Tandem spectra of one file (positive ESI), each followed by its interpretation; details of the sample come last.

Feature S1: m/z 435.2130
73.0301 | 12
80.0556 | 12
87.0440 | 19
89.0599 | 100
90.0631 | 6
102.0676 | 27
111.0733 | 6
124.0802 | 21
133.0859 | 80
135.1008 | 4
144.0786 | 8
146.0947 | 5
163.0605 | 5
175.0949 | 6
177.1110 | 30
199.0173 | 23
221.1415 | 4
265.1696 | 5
Small ions: 133.0859 C6H13O3+, 89.0599 C4H9O2+, 87.0440 C4H7O2+. No confident formula. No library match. RT = 3.8 min

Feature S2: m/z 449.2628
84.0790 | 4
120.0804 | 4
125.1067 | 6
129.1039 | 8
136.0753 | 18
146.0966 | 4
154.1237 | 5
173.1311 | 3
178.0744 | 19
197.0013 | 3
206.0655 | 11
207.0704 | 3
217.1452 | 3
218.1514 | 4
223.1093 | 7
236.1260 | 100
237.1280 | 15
Tentative composition C22H38N2NaO6+. Another ion of the same compound would help confirm this. Confidence 0.73. RT = 3.3 min.
Peak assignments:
  125.1067 C7H13N2+
  136.0753 C8H10NO+
  146.0966 C10H12N+
  154.1237 C9H16NO+
  178.0744 C9H10N2O2+•
  206.0655 C7H12NO6+
  236.1260 C11H19NNaO3+

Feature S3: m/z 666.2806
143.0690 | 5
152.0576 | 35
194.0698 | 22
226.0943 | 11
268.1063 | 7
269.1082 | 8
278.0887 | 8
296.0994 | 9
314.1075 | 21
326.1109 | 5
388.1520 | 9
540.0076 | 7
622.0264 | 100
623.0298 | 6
Tentative composition C38H40N3O8+. Another ion of the same compound would help confirm this. Some main peaks are unassigned, so the spectrum may be mixed. RT = 1.7 min

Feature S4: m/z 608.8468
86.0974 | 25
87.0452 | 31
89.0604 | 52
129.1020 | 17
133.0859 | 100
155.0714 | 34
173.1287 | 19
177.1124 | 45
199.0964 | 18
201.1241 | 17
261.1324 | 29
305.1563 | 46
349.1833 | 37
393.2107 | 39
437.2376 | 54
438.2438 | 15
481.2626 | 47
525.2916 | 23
Small ions: 173.1287 C8H17N2O2+, 133.0859 C6H13O3+, 89.0604 C4H9O2+. No confident formula. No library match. RT = 3.8 min

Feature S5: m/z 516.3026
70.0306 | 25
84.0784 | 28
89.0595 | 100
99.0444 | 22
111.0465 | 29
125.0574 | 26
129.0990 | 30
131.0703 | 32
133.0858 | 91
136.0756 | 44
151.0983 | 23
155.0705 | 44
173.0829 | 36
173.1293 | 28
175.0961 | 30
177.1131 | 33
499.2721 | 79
Composition C22H46NO12+; not identified further. A better scan would help confirm this. Confidence 0.90. RT = 3.1 min.
Peak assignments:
  89.0595 C4H9O2+
  99.0444 C5H7O2+
  131.0703 C6H11O3+
  133.0858 C6H13O3+
  155.0705 C8H11O3+
  173.0829 C11H11NO+•
  175.0961 C8H15O4+
  177.1131 C8H17O4+

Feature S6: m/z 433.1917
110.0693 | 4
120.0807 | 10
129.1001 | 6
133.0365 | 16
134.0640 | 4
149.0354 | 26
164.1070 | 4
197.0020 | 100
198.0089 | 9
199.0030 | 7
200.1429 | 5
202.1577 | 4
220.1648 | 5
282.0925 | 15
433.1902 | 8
Small ions: 120.0807 C8H10N+. Candidate ion formulas, none certain: C21H29N4O4S+ (77% of fragment height). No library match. RT = 3.9 min

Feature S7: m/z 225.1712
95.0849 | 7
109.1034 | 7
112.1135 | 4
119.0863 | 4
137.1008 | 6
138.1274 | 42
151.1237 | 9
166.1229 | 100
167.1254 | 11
Candidate ion formulas, none certain: C11H21N4O+ (62% of fragment height). The first would be C11H20N4O as [M+H]+. If C11H21N4O+: assigned ions: 166.1229 C10H16NO+, 151.1237 C9H15N2+, 138.1274 C9H16N+, 119.0863 C9H11+, 95.0849 C7H11+. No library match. RT = 2.9 min

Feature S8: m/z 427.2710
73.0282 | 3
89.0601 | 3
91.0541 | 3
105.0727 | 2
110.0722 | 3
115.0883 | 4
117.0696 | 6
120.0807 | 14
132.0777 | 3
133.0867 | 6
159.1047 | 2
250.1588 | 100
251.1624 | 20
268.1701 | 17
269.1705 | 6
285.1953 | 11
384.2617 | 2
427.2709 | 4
Likely CC(C)C(NC(N)=O)C(=O)NC(Cc1ccccc1)CC(O)C(N)Cc1ccccc1 (C24H34N4O3, [M+H]+). Likely class: Carboxylic acids and derivatives. Confidence 0.72. RT = 3.8 min.
Possible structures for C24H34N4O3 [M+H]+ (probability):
  0.72 CC(C)C(NC(N)=O)C(=O)NC(Cc1ccccc1)CC(O)C(N)Cc1ccccc1
  0.28 something else
Peak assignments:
  117.0696 C9H9+
  120.0807 C8H10N+ (piece *C(N)Cc1ccccc1)
  250.1588 C18H20N+
  268.1701 C18H22NO+ (piece *C(Cc1ccccc1)CC(O)C(N)Cc1ccccc1)
  427.2709 C24H35N4O3+ precursor

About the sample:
Organism: Homo sapiens
MS platform: maXis
Preparation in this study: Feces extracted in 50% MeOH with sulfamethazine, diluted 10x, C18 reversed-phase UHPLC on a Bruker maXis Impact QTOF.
This injection: method: C18 RP-UHPLC, Bruker maXis Impact; treatment: with buffer; extract: 50% methanol; material: feces; clinical group: HIV infection with opioid and methamphetamine addiction
Dataset: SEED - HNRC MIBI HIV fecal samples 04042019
Tags: CMI, SEED, HIV, fecal, Human
Repository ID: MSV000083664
